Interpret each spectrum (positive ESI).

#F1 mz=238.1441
#1 109.063(13%)
#2 119.084(5%)
#3 121.087(4%) <C5H13O3+>
#4 136.111(25%) <C9H14N+>
#5 137.096(5%) <C9H13O+>
#6 148.076(15%) <C9H10NO+ (loss of C4H10O2)>
#7 150.130(7%)
#8 178.123(100%) <C11H16NO+ (loss of C2H4O2)>
#9 179.125(7%)
#10 238.142(8%) <precursor>
Assignment: Likely formula C13H19NO3 ([M+H]+, ion C13H20NO3+). Estimated probability 0.86. Eluted at 5.4 min.

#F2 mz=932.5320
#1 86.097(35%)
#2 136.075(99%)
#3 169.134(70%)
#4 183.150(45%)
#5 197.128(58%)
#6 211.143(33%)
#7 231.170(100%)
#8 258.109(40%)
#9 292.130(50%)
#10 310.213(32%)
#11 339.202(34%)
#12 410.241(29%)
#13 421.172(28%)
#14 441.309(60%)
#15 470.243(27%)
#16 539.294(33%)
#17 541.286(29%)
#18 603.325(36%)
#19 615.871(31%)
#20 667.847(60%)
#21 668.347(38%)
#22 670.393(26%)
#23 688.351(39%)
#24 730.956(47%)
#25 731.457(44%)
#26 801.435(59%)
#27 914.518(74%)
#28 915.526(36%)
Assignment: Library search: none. Formula: undetermined. Neutral losses: H2O to 914.518. Low-mass fragments fit 86.097 C5H12N+. Commonly read as 86.097 (leucine or isoleucine immonium), though other structures fit. Eluted at 5.5 min.

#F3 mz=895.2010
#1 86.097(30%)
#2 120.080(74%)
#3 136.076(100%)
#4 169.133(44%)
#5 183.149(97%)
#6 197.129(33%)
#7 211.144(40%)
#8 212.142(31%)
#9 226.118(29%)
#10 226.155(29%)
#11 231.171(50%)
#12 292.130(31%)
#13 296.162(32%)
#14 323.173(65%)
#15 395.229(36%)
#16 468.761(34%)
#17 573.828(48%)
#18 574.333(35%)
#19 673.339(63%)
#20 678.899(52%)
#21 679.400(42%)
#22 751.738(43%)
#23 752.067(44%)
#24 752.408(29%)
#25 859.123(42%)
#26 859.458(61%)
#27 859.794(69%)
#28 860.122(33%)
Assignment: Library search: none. Formula: undetermined. Low-mass fragments fit 169.133 C9H17N2O+, 136.076 C8H10NO+, 120.080 C8H10N+. Commonly read as 136.076 (tyrosine immonium), 120.080 (phenylalanine immonium), though other structures fit. Eluted at 5.5 min.

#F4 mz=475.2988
#1 251.047(90%)
#2 252.053(11%)
#3 307.111(100%)
#4 308.112(21%)
#5 363.115(5%)
#6 363.173(86%) <C20H28O4P+>
#7 364.175(19%)
#8 419.240(13%)
Assignment: Likely formula C28H43O4P ([M+H]+, ion C28H44O4P+). Likely class: Organic phosphoric acids and derivatives. Estimated probability 0.90. Eluted at 8.4 min.
Chance of each structure for C28H43O4P [M+H]+: bis(2,4-ditert-butylphenyl) hydrogen phosphate, CC(C)(C)c1ccc(OP(=O)(O)Oc2ccc(C(C)(C)C)cc2C(C)(C)C)c(C(C)(C)C)c1: 30% | bis(2,6-ditert-butylphenyl) hydrogen phosphate, CC(C)(C)c1cccc(C(C)(C)C)c1OP(=O)(O)Oc1c(C(C)(C)C)cccc1C(C)(C)C: 7% | CC(C)(C)CC(C)(C)c1ccc(OP(=O)(O)Oc2ccc(C(C)(C)CC(C)(C)C)cc2)cc1: 4% | bis(3,5-ditert-butylphenyl) hydrogen phosphate, CC(C)(C)c1cc(OP(=O)(O)Oc2cc(C(C)(C)C)cc(C(C)(C)C)c2)cc(C(C)(C)C)c1: 3% | something else: 56%

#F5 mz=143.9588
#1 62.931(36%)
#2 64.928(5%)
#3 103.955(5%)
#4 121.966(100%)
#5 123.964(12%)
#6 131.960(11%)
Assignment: Reads as inorganic or metal-containing ion. Estimated probability 0.80. Eluted at 11.5 min.

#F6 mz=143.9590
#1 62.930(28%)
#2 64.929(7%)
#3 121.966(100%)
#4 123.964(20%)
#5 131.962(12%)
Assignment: Reads as inorganic or metal-containing ion. Estimated probability 0.80. Eluted at 11.8 min.

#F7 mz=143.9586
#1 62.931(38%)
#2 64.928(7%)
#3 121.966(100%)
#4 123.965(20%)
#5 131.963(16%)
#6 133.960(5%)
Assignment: Reads as inorganic or metal-containing ion. Estimated probability 0.80. Eluted at 11.9 min.

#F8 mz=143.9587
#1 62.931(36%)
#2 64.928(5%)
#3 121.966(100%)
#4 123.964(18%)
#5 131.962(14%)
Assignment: Reads as inorganic or metal-containing ion. Estimated probability 0.80. Eluted at 12.6 min.

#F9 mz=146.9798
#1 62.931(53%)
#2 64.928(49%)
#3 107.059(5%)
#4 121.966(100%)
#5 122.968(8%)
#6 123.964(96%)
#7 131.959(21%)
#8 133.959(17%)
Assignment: Reads as inorganic or metal-containing ion. Estimated probability 0.80. Eluted at 13.0 min.

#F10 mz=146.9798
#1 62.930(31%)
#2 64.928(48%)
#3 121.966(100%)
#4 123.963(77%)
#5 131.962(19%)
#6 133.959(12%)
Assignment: Reads as inorganic or metal-containing ion. Estimated probability 0.80. Eluted at 13.1 min.

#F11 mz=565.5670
#1 281.296(16%) <C18H37N2+>
#2 282.280(100%)
#3 283.282(15%)
#4 299.305(30%) <C18H39N2O+>
#5 300.306(6%)
#6 309.328(10%)
#7 310.311(97%) <C20H40NO+>
#8 311.314(23%)
#9 327.337(27%) <C20H43N2O+>
#10 328.340(7%)
#11 565.568(10%) <precursor>
Assignment: Tentative composition C36H73N2O2+. The call may need more than this one scan. Estimated probability 0.83. Eluted at 13.1 min.
Chance of each structure for C36H72N2O2 [M+H]+: N-[2-(hexadecanoylamino)ethyl]octadecanamide, CCCCCCCCCCCCCCCCCC(=O)NCCNC(=O)CCCCCCCCCCCCCCC: 11% | CCCCCCCCCCCCCCCC(=O)NCCN(CC)C(=O)CCCCCCCCCCCCCCC (in silico): 5% | something else: 84%

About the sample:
Source given for the study: food fermentation metagenome
MS platform: maXis
Preparation in this study: Standard ethanol extraction; C18 reversed-phase UHPLC on a Bruker maXis Impact, positive polarity LC-MS/MS.
Method: C18 RP-UHPLC, positive, maXis Impact
Food category: Cheese_blend_of_milks_semi_hard_or_soft
Extract: ethanol
Material: feta cheese
Project: GFOP - Food - Plate7 cheese
Tags: Global FoodOmics Food cheese untargeted
